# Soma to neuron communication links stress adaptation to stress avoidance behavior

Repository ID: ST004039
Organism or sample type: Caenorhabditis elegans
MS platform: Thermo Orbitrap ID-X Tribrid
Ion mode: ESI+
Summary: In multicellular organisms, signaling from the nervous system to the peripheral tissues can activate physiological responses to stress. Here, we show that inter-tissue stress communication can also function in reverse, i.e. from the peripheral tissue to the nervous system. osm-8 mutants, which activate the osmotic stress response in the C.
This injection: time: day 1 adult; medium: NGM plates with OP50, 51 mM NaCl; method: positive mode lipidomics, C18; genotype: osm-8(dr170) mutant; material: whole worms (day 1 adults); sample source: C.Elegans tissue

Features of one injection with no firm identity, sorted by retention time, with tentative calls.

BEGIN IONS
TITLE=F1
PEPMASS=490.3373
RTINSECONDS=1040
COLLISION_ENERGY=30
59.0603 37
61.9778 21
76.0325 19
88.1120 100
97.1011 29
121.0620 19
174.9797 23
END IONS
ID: Small ions: 97.1011 C7H13+, 88.1120 C5H14N+, 59.0603 C2H7N2+. The spectrum may be mixed.

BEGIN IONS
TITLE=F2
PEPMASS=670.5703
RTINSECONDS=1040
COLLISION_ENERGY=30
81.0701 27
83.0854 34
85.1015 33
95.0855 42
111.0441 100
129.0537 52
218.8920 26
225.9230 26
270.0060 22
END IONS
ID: C40H77O7+; most likely C40H76O7 as [M+H]+. No structure assigned. What was isolated is the M+1 isotope of that ion. Confidence 0.92.

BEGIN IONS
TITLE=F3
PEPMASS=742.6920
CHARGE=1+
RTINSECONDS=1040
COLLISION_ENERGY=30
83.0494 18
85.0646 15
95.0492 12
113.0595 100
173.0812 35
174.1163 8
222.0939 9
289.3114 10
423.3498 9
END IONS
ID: Small ions: 113.0595 C6H9O2+, 95.0492 C6H7O+, 85.0646 C5H9O+, 83.0494 C5H7O+.

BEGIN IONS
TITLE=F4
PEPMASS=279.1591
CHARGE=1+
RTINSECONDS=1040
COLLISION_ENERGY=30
57.0698 5 C4H9+
128.0072 3
137.8743 3
149.0231 100 C8H5O3+ loss of C8H18O
246.0973 3
END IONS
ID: C16H23O4+; most likely C16H22O4 as [M+H]+. No structure assigned. Class: Benzene and substituted derivatives. Confidence 0.76.
Possible structures for C16H22O4 [M+H]+ (probability): Dibutyl phthalate, CCCCOC(=O)c1ccccc1C(=O)OCCCC 30%; Diisobutyl phthalate, CC(C)COC(=O)c1ccccc1C(=O)OCC(C)C 20%; Octyl hydrogen phthalate, CCCCCCCCOC(=O)c1ccccc1C(=O)O 5%; 2-(2-methylheptoxycarbonyl)benzoic acid, CCCCCC(C)COC(=O)c1ccccc1C(=O)O 3%; none of these 42%

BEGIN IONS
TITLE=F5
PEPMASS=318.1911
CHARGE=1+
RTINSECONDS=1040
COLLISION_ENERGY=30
97.0648 69 C6H9O+
99.0439 94 C5H7O2+
101.0596 100 C5H9O2+
112.1172 59
138.1452 53
155.1246 53
END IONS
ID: Ion formula probably C15H28NO6+. A better scan would help confirm this. Confidence 0.88.

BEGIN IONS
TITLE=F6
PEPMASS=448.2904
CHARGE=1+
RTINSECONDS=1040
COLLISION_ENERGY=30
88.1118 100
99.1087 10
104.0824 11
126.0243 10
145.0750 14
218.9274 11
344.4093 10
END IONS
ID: Small ions: 88.1118 C5H14N+. Formula candidates: C22H42NO8+ (34% of fragment height).

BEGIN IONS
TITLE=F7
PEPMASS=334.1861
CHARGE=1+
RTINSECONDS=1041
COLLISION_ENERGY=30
54.3160 39
97.0648 100 C6H9O+
113.4888 41
115.0751 49 C6H11O2+
131.0704 44 C6H11O3+
140.4894 40
END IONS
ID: Ion formula probably C15H28NO7+. Confidence 0.57.

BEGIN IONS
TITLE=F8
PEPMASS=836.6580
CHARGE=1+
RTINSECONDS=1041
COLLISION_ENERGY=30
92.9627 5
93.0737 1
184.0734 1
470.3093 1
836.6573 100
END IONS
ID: Ion formula C47H91NNaO9+; adduct and structure open. Another ion of the same compound would help confirm this.
